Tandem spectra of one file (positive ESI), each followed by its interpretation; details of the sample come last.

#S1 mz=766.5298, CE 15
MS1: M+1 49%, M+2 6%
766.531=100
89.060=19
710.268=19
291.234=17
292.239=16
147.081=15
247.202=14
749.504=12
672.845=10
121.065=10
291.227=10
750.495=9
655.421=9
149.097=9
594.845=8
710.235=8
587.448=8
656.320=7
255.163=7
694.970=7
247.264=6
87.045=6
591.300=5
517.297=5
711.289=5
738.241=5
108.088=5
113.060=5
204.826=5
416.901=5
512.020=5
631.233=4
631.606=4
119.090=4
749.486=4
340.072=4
Best ion formula, uncertain: C39H76NO13+. A better scan would help confirm this. RT 20.5 min.

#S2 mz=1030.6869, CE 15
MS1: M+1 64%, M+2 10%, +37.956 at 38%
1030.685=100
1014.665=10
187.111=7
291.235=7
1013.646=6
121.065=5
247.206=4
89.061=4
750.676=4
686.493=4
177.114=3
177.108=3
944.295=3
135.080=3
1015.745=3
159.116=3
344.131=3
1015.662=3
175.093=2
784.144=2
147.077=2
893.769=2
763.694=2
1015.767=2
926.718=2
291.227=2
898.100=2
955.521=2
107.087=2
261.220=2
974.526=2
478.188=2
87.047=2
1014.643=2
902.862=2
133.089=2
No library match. No formula scored well. Low-mass fragments fit 107.087 C8H11+, 89.061 C4H9O2+. RT 20.4 min.

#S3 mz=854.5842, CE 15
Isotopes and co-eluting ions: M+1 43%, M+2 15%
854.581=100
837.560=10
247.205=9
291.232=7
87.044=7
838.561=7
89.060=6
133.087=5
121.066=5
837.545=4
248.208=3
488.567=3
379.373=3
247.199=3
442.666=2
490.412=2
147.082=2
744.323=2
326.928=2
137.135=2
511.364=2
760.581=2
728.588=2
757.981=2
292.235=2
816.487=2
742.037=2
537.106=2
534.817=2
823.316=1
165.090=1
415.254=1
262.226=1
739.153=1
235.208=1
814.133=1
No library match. No formula scored well. Mass differences fit NH3 to 837.560. Low-mass fragments fit 89.060 C4H9O2+, 87.044 C4H7O2+. RT 20.5 min.

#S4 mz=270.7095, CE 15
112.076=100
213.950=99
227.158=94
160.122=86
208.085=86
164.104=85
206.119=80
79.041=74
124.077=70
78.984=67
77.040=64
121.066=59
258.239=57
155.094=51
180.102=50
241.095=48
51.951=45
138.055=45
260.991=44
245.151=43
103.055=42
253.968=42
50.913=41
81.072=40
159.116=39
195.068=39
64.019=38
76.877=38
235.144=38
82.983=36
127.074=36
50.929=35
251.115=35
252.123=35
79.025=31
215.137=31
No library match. No formula scored well. Low-mass fragments fit 64.019 C4H2N+. The spectrum may be mixed. RT 20.4 min.

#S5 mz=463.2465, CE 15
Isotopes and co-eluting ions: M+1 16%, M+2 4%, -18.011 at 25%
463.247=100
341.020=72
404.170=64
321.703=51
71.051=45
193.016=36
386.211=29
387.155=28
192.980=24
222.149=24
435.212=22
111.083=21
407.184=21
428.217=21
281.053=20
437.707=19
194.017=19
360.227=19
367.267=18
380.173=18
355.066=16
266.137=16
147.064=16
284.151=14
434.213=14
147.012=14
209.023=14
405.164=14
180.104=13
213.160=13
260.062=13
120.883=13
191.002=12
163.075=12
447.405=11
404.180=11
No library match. No formula scored well. Mass differences fit C2H4 to 435.212, C4H8 to 407.184, C3H9N to 404.170. RT 20.5 min.

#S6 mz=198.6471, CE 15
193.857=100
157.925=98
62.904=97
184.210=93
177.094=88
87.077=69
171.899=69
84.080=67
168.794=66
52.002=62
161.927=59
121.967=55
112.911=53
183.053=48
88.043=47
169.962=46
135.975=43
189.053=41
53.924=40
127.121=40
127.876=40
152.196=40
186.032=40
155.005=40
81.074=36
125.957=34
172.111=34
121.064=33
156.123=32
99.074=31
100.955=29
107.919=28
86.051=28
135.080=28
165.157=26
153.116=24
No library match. No formula scored well. RT 20.4 min.

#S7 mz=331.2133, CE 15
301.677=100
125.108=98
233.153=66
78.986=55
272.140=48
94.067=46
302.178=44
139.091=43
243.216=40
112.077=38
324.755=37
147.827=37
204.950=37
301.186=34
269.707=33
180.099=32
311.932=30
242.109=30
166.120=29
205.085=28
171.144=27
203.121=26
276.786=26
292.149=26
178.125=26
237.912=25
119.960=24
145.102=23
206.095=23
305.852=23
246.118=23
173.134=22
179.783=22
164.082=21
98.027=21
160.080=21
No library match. No formula scored well. Mass differences fit C3H9N to 272.140. Low-mass fragments fit 125.108 C7H13N2+, 112.077 C6H10NO+. RT 20.4 min.

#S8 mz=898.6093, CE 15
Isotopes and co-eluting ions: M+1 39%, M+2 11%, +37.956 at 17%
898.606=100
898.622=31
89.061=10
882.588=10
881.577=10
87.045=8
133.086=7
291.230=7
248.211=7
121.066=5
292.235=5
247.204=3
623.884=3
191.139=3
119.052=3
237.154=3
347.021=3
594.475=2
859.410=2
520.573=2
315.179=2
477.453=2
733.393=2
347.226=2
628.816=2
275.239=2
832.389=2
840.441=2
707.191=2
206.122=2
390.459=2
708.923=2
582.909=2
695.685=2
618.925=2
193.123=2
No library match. No formula scored well. Mass differences fit NH3 to 881.577. Low-mass fragments fit 87.045 C4H7O2+. RT 20.5 min.

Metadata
MS platform: Waters SYNAPT G2-S
